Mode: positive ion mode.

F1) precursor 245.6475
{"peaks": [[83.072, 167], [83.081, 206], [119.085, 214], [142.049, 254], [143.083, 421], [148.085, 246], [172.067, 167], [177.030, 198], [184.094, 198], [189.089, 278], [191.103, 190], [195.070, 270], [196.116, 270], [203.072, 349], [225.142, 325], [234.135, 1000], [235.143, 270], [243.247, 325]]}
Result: Not annotated. RT 6.8 min.

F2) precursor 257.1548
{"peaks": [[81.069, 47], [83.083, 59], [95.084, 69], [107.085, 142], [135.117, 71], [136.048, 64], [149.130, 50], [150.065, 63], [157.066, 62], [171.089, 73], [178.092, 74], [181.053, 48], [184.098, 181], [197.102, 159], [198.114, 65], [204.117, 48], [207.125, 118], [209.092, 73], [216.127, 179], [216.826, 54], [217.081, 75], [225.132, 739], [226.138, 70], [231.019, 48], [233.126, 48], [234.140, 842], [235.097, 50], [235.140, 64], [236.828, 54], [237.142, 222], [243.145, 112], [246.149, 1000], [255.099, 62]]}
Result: Small ions: 135.117 C10H15+, 107.085 C8H11+. RT 6.9 min.

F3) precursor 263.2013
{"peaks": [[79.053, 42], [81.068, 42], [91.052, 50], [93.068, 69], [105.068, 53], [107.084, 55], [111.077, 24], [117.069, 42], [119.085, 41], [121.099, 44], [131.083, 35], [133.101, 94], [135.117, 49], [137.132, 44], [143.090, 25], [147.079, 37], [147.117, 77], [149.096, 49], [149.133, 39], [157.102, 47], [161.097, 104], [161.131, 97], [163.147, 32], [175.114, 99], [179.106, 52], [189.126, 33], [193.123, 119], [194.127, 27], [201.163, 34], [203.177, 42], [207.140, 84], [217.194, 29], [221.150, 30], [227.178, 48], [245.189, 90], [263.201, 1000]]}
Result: The ion is C17H27O2+. RT 6.9 min.

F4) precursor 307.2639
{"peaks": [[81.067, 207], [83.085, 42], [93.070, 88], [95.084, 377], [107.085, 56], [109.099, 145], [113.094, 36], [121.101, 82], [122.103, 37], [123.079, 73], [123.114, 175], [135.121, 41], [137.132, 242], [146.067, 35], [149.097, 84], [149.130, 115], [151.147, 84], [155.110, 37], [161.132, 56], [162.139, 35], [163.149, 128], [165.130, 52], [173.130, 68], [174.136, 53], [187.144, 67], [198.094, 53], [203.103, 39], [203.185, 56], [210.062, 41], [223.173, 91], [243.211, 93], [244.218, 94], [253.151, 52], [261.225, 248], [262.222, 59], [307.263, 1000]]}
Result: Likely the lipid FA 18:3 ethyl ester (C20H34O2, [M+H]+). RT 6.9 min.

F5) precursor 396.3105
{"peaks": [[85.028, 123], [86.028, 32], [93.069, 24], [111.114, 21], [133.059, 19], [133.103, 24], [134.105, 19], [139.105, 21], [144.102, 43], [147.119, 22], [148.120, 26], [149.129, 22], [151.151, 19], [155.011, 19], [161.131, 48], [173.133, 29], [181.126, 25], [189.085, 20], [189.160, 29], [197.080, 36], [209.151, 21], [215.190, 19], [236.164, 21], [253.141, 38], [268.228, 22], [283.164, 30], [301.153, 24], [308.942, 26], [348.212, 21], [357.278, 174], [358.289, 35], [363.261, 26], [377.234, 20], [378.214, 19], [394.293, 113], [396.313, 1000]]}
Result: Small ions: 93.069 C7H9+, 85.028 C4H5O2+. RT 6.9 min.

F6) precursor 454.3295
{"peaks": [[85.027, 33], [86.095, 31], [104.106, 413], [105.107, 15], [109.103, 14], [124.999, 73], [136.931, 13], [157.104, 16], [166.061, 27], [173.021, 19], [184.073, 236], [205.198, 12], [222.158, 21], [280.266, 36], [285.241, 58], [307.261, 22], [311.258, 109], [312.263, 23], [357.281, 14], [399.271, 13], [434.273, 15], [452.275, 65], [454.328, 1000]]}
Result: The ion is C22H49NO6P+. This scan alone may not settle the call. RT 6.9 min.

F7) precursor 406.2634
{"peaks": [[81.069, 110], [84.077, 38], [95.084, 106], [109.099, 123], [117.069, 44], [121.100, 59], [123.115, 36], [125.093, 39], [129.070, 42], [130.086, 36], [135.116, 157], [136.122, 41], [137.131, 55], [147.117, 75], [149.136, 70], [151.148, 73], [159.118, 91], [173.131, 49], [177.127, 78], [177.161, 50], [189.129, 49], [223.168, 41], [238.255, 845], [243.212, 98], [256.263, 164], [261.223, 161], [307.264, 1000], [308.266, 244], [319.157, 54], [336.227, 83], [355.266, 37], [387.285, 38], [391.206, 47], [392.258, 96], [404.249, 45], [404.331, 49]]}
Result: Tentative composition C20H40NO5S+. This scan alone may not settle the call. Confidence 0.69. RT 7.0 min.
Assigned peaks: 117.069 = C9H9+; 121.100 = C9H13+; 129.070 = C10H9+; 135.116 = C10H15+; 147.117 = C11H15+; 151.148 = C11H19+; 177.127 = C12H17O+; 223.168 = C14H23O2+ (C6H17NO3S lost); 243.212 = C15H31S+ (C5H9NO5 lost); 256.263 = C16H34NO+ (C4H6O4S lost); 261.223 = C15H33OS+ (C5H7NO4 lost); 307.264 = C20H35O2+ (H5NO3S lost); 319.157 = C15H27O5S+ (C5H13N lost)

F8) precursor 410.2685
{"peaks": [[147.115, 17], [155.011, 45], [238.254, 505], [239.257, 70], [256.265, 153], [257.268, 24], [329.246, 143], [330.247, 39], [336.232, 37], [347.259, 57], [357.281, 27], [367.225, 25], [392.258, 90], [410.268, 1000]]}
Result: The ion is C19H41NO6P+. RT 7.0 min.

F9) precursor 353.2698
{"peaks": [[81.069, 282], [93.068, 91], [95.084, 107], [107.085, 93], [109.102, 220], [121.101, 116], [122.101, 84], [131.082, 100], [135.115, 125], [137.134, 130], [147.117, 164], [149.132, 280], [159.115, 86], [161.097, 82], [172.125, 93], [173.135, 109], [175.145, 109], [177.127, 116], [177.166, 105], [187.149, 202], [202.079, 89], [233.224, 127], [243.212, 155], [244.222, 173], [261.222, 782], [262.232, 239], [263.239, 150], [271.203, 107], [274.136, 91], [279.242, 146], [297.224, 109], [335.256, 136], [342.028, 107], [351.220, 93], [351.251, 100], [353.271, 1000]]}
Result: Candidate ion formulas, none certain: C21H37O4+, score 0.90. If right, neutral C21H36O4, [M+H]+. If C21H37O4+: peaks explained: 335.256 C21H35O3+, 261.222 C18H29O+, 243.212 C18H27+, 187.149 C14H19+, 177.127 C12H17O+, 149.132 C11H17+, 147.117 C11H15+, 121.101 C9H13+, 107.085 C8H11+, 81.069 C6H9+. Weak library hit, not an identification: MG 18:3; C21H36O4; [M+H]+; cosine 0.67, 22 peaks. RT 7.0 min.

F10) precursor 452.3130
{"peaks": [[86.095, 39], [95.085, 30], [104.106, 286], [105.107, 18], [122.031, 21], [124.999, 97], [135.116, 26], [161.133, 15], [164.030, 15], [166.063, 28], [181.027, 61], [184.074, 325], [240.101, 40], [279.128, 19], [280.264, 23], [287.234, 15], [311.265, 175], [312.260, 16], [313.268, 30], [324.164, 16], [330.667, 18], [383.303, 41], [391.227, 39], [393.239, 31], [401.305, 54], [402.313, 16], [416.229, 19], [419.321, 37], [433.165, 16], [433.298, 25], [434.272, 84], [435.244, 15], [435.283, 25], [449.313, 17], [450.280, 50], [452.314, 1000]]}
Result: Likely the lipid LPC O-14:1 (C22H46NO6P, [M+H]+). Confidence 0.75. RT 7.0 min.
Assigned peaks: 95.085 = C7H11+; 104.106 = C5H14NO+; 124.999 = C2H6O4P+; 135.116 = C10H15+; 166.063 = C5H13NO3P+; 184.074 = C5H15NO4P+; 280.264 = C18H34NO+ (C4H13O5P lost); 393.239 = C19H38O6P+ (C3H9N lost); 452.314 = C22H47NO6P+ (precursor)

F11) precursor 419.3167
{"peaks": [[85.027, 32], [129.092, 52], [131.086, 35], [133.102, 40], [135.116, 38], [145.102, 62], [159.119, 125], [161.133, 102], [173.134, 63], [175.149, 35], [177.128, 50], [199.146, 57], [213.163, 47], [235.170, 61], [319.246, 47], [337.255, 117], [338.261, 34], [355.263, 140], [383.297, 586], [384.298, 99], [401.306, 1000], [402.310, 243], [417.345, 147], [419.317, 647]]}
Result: Ion C26H43O4+, likely [M+H]+ of C26H42O4; structure open. Likely class: Steroids and steroid derivatives. Confidence 0.89. RT 7.1 min.
Assigned peaks: 145.102 = C11H13+; 161.133 = C12H17+; 177.128 = C12H17O+; 213.163 = C16H21+; 235.170 = C15H23O2+ (C11H20O2 lost); 355.263 = C24H35O2+ (C2H8O2 lost); 401.306 = C26H41O3+ (H2O lost); 419.317 = C26H43O4+ (precursor)

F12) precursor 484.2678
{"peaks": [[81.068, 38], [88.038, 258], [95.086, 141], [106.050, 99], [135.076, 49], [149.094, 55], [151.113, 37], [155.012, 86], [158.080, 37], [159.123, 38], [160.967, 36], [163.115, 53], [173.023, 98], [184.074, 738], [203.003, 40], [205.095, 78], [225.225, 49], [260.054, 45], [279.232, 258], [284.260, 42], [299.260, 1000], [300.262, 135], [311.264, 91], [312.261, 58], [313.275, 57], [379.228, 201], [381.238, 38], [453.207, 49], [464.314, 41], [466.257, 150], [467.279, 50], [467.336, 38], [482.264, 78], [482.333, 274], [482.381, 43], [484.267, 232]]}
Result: Tentative composition C21H43NO9P+. This scan alone may not settle the call. RT 7.1 min.

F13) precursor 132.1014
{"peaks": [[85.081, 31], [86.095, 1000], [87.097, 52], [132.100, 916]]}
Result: The ion is C6H14NO2+. RT 7.1 min.

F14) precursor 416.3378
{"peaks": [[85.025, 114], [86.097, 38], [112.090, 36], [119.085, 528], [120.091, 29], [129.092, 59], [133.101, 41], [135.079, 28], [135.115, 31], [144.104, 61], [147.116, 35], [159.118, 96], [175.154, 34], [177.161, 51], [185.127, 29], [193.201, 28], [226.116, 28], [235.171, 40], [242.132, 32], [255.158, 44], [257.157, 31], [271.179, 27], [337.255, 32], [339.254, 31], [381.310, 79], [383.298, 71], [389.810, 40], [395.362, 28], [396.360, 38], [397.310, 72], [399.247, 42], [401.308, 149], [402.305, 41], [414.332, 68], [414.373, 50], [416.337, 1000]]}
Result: Tentative composition C23H46NO5+. This scan alone may not settle the call. RT 7.1 min.

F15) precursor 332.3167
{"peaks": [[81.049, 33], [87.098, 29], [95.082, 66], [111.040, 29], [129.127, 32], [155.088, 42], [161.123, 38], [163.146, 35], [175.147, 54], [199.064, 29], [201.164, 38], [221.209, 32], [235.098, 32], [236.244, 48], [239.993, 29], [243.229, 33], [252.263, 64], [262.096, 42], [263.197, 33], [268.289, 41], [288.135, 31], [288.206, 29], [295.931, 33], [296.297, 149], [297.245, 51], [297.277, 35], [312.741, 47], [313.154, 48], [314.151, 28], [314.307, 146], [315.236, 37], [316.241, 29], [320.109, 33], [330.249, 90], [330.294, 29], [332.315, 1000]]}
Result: Tentative composition C19H42NO3+. This scan alone may not settle the call. RT 7.2 min.

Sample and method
Species: Mus musculus
Acquired on: maXis
Method: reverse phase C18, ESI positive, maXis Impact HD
Material: feces
Strain: C57Bl/6
Extract: ethanol-water (9:1)
Genotype: Iga knockout
Treatment: high-fat diet
Health: obese no IgA
Antibiotics: none
Time: 6 months
Study: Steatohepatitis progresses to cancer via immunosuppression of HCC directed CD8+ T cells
